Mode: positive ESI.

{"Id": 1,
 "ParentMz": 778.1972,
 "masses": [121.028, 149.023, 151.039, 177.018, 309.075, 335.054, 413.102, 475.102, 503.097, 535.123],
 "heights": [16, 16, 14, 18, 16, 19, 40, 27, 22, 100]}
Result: Best ion formula, uncertain: C38H36NO17+. (p = 0.60). Collision energy 27.5.
Peak formulas, by exact mass: 121.028 C7H5O2+; 149.023 C8H5O3+; 151.039 C8H7O3+; 177.018 C9H5O4+; 335.054 C19H11O6+; 475.102 C26H19O9+; 503.097 C27H19O10+; 535.123 C28H23O11+

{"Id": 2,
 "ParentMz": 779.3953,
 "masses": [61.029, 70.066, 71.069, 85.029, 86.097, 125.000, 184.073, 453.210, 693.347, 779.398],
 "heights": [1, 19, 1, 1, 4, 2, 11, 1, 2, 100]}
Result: Small ions: 86.097 C5H12N+, 85.029 C4H5O2+. Collision energy 27.5.

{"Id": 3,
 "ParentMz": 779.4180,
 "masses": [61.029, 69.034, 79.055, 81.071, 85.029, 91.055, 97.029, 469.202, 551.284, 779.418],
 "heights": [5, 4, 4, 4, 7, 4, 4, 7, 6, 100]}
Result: Small ions: 85.029 C4H5O2+. Collision energy 27.5.
